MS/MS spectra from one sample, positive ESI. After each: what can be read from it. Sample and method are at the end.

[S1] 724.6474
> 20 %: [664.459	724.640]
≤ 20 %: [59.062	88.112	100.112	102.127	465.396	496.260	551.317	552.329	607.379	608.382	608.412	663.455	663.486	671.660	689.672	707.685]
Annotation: Low-mass fragments fit 102.127 C6H16N+, 88.112 C5H14N+. RT = 8.5 min

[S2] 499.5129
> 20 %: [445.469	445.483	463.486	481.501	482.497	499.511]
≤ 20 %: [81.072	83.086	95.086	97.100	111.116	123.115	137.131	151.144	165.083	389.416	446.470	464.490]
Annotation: Neutral losses: H2O to 481.501. Low-mass fragments fit 111.116 C8H15+, 97.100 C7H13+, 83.086 C6H11+. RT = 8.0 min

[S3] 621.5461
> 20 %: [339.290 [C21H39O3+]	603.535 [C39H71O4+ (H2O lost)]	621.545 [C39H73O5+ precursor]]
≤ 20 %: [337.273 [C21H37O3+]	341.304 [C21H41O3+]]
Annotation: Tentative composition C39H73O5+. RT = 8.1 min

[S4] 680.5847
> 20 %: [381.300 [C23H41O4+]	603.537 [C39H71O4+ (C2H7NO2 lost)]	663.455	680.583 [C41H78NO6+ precursor]]
≤ 20 %: [265.252 [C18H33O+]	409.333 [C25H45O4+]	495.267	551.330	575.505	607.392	663.554 [C41H75O6+ (NH3 lost)]]
Annotation: Tentative composition C41H78NO6+. RT = 8.5 min

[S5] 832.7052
> 20 %: [547.473 [C35H63O4+]	561.452 [C35H61O5+]	815.676 [C51H91O7+ (NH3 lost)]	832.705 [C51H94NO7+ precursor]]
≤ 20 %: [519.441 [C33H59O4+]	533.423	575.502 [C37H67O4+]	589.484 [C37H65O5+]]
Annotation: Tentative composition C51H94NO7+. RT = 8.7 min

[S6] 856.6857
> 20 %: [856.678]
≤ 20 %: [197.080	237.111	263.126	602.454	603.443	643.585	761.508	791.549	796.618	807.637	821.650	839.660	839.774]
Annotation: Neutral losses: NH3 to 839.660, H2O + NH3 to 821.650. RT = 8.2 min

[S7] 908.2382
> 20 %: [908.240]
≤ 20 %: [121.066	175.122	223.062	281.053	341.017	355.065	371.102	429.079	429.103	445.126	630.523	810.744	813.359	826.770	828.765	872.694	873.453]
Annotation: Reads as siloxane background ion. This scan alone may not settle the call. RT = 7.9 min

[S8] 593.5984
> 20 %: [310.311 [C20H40NO+]	593.599 [C38H77N2O2+ precursor]]
≤ 20 %: [309.327 [C20H41N2+]	327.337 [C20H43N2O+]	575.589]
Annotation: Likely CCCCCCCCCCCCCCCCCC(=O)NCCNC(=O)CCCCCCCCCCCCCCCCC or a close isomer (C38H76N2O2, [M+H]+). RT = 8.2 min.
Chance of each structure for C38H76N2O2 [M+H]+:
  CCCCCCCCCCCCCCCCCC(=O)NCCNC(=O)CCCCCCCCCCCCCCCCC, p=0.75
  none of these, p=0.25

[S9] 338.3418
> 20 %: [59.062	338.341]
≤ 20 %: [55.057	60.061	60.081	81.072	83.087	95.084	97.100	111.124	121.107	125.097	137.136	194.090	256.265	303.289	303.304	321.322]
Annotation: Tentative composition C22H44NO+. RT = 8.0 min

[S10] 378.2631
> 20 %: [100.112 [C6H14N+]	378.263 [C22H36NO4+ precursor]]
≤ 20 %: [83.086 [C6H11+]	145.096	149.026	256.970	279.096	284.977	343.132	343.240	361.256]
Annotation: Ion C22H36NO4+, likely [M+H]+ of C22H35NO4; structure open. Class: Benzene and substituted derivatives. RT = 8.2 min

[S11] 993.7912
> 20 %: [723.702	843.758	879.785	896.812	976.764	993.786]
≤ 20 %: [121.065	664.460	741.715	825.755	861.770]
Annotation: Neutral losses: NH3 to 976.764. Low-mass fragments fit 121.065 C8H9O+. RT = 7.7 min

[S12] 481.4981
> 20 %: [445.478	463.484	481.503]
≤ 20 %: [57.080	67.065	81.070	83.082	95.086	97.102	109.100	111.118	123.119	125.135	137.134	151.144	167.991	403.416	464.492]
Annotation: Neutral losses: 2 H2O to 445.478. Formula candidates: C32H65O2+, score 0.95. Top candidate: [M+H]+ of C32H64O2. If C32H65O2+: assigned ions: 463.484 C32H63O+, 445.478 C32H61+, 109.100 C8H13+, 95.086 C7H11+, 81.070 C6H9+. RT = 8.0 min

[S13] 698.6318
> 20 %: [88.113 [C5H14N+]	369.353 [C27H45+]	663.568	663.628]
≤ 20 %: [59.064	295.227 [C18H31O3+]	311.300	365.321 [C27H41+]	409.341	425.339	513.253	579.531 [C37H71O4+ (C5H13NO2 lost)]	625.376	680.615 [C42H82NO5+ (H2O lost)]	681.471	681.532	681.573	681.625]
Annotation: Tentative composition C42H84NO6+. RT = 8.4 min

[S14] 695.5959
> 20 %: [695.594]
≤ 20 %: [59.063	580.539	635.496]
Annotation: Tentative composition C41H79N2O6+. This ion alone may not settle the call. RT = 8.4 min

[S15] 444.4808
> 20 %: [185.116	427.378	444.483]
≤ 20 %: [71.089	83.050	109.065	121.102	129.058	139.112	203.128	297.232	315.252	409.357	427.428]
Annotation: Low-mass fragments fit 139.112 C9H15O+, 121.102 C9H13+. RT = 7.7 min

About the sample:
Sample origin: Aedes albopictus
Time: 11 days post-oviposition
Method: QTOF positive mode
Material: eggs
Treatment: long day photoperiod (16h light:8h dark), non-diapause
Project: Metabolomics Workbench ST000722 - GNPS - Metabolomics of Diapause in Aedes albopictus
MassIVE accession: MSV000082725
